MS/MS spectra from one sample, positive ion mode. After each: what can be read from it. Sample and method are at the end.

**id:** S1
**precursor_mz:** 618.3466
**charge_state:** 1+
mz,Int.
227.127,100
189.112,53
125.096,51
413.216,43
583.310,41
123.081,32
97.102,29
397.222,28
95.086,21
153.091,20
Neutral losses: H2O + NH3 to 583.310. Small ions: 125.096 C8H13O+, 123.081 C8H11O+, 97.102 C7H13+, 95.086 C7H11+. No confident formula. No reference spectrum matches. Retention time: 4.8 min.

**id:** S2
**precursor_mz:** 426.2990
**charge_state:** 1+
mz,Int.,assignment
283.169,100,C19H23O2+ (loss of C8H17NO)
339.232,55,C23H31O2+ (loss of C4H9NO)
284.172,25,
85.102,20,C6H13+
340.234,17,
383.184,16,
95.086,16,C7H11+
207.102,15,C12H15O3+
99.045,14,C5H7O2+
81.070,14,C6H9+
Composition C27H40NO3+; not identified further. Class: Benzene and substituted derivatives. A better scan would help confirm this. Retention time: 4.9 min.

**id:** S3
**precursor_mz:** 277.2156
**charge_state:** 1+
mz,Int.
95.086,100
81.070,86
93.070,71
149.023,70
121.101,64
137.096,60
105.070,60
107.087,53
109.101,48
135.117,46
Ranked ion formulas (unconfirmed): C18H29O2+, score 0.84. If C18H29O2+: main product ions: 137.096 C9H13O+, 135.117 C10H15+, 109.101 C8H13+, 105.070 C8H9+, 95.086 C7H11+, 93.070 C7H9+, 81.070 C6H9+. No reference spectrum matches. Retention time: 4.8 min.

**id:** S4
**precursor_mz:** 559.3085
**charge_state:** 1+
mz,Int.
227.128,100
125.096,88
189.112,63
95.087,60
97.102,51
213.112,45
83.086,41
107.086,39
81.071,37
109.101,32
Small ions: 125.096 C8H13O+, 109.101 C8H13+, 107.086 C8H11+, 97.102 C7H13+, 83.086 C6H11+, 81.071 C6H9+. Ranked ion formulas (unconfirmed): C26H48NaO11+, score 0.09. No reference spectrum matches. Retention time: 4.9 min.

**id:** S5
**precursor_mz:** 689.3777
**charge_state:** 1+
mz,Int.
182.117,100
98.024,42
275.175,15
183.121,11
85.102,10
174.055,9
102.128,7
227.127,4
Small ions: 102.128 C6H16N+, 98.024 C4H4NO2+, 85.102 C6H13+. No confident formula. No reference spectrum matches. Retention time: 4.9 min.

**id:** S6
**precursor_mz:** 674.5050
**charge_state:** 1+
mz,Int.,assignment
117.091,100,C6H13O2+
175.133,44,C9H19O3+
115.076,16,C6H11O2+
227.131,14,C15H17NO+•
233.174,14,C12H25O4+
125.096,8,C8H13O+
447.346,8,
99.081,8,C6H11O+
118.096,7,
107.086,7,C8H11+
[M+NH4]+ of C33H68O12; probably PPG (11), CC(O)COC(C)COC(C)COC(C)COC(C)COC(C)COC(C)COC(C)COC(C)COC(C)COC(C)CO or a near isomer. Class: Organooxygen compounds. A better scan would help confirm this. Retention time: 4.8 min.
Possible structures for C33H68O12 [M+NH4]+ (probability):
- PPG (11), CC(O)COC(C)COC(C)COC(C)COC(C)COC(C)COC(C)COC(C)COC(C)COC(C)COC(C)CO (37%)
- other (63%)

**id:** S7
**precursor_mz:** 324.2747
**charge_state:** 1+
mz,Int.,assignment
89.060,100,C4H9O2+
195.123,98,C8H19O5+ (loss of C8H19N)
133.086,54,C6H13O3+ (loss of C10H25NO2)
307.248,22,C16H35O5+ (loss of NH3)
177.112,11,C8H17O4+ (loss of C8H21NO)
196.126,11,
107.071,9,C4H11O3+
151.096,9,C6H15O4+ (loss of C10H23NO)
308.252,6,
90.063,5,
[M+NH4]+ of C16H34O5; best candidate, uncertain: CCCCCCCCOCCOCCOCCOCCO. Class: Organooxygen compounds. Retention time: 4.8 min.
Possible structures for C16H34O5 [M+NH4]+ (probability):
- CCCCCCCCOCCOCCOCCOCCO (63%)
- other (37%)

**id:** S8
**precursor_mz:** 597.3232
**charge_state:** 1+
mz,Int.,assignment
597.324,100,precursor
409.219,21,C20H34NaO7+ (loss of C9H16O4)
211.094,13,C9H16NaO4+
227.127,11,C12H19O4+
125.096,10,C8H13O+
437.214,7,C21H34NaO8+ (loss of C8H16O3)
183.099,7,C8H16NaO3+
97.102,6,C7H13+
410.223,5,
189.112,5,C9H17O4+
Ion formula probably C29H50NaO11+. Retention time: 4.8 min.

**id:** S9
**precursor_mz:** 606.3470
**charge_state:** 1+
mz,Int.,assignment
227.127,100,C12H19O4+
189.112,54,C9H17O4+
401.216,50,C20H33O8+
125.096,49,C8H13O+
213.112,44,C11H17O4+
383.206,38,C20H31O7+
97.102,29,C7H13+
415.232,25,C21H35O8+ (loss of C8H17NO4)
175.096,24,C8H15O4+
553.300,23,C29H45O10+ (loss of 2 H2O + NH3)
Ion formula probably C29H52NO12+. Retention time: 4.8 min.

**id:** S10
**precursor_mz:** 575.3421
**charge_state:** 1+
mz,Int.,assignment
189.112,100,C9H17O4+
125.096,98,C8H13O+
227.128,96,C12H19O4+
97.102,64,C7H13+
387.237,52,C20H35O7+ (loss of C9H16O4)
369.227,41,C20H33O6+
415.232,27,C21H35O8+ (loss of C8H16O3)
539.321,25,C29H47O9+ (loss of 2 H2O)
245.138,24,C12H21O5+
107.086,21,C8H11+
Ion formula probably C29H51O11+. Retention time: 4.8 min.

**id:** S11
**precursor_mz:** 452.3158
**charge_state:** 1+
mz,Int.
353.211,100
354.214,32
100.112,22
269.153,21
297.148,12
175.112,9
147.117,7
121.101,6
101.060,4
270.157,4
Small ions: 147.117 C11H15+, 100.112 C6H14N+. No confident formula. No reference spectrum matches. Retention time: 4.8 min.

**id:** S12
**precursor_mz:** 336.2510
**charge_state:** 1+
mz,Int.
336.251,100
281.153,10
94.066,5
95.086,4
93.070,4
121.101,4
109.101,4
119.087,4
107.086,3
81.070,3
Composition C18H35NNaO3+; not identified further. This ion alone may not settle the call. Retention time: 4.8 min.

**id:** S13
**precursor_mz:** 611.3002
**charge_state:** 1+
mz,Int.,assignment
611.302,100,precursor
423.197,19,
211.094,17,C9H16NaO4+
437.214,11,C21H34NaO8+ (loss of C8H14O4)
227.127,10,C12H19O4+
125.096,10,C8H13O+
197.079,8,C8H14NaO4+
213.112,5,C11H17O4+
97.102,5,C7H13+
424.210,5,C22H32O8+•
Ion formula probably C29H48NaO12+. Retention time: 4.8 min.

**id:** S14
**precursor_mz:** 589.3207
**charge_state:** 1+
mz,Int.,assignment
227.127,100,C12H19O4+
189.112,60,C9H17O4+
125.096,58,C8H13O+
97.102,38,C7H13+
213.112,37,C11H17O4+
401.216,37,C20H33O8+ (loss of C9H16O4)
383.206,33,C20H31O7+
83.086,29,C6H11+
245.138,27,C12H21O5+
175.096,27,C8H15O4+
Ion formula probably C29H49O12+. Retention time: 4.8 min.

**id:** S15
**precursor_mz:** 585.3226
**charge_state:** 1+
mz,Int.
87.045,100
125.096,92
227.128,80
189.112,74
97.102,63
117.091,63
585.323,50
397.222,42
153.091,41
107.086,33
Small ions: 125.096 C8H13O+, 117.091 C6H13O2+, 107.086 C8H11+, 97.102 C7H13+, 87.045 C4H7O2+. No confident formula. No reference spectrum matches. Retention time: 4.9 min.

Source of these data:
Source given for the study: Bike
MS platform: Q Exactive
Study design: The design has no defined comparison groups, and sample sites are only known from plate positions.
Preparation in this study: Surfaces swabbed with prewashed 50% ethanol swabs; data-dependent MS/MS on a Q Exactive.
Material: swab of bike, helmet or lock surface
Setting: bike and helmet surfaces
Extract: 50% ethanol swab
Data set: Wide MS Course Human Habitat Group 1
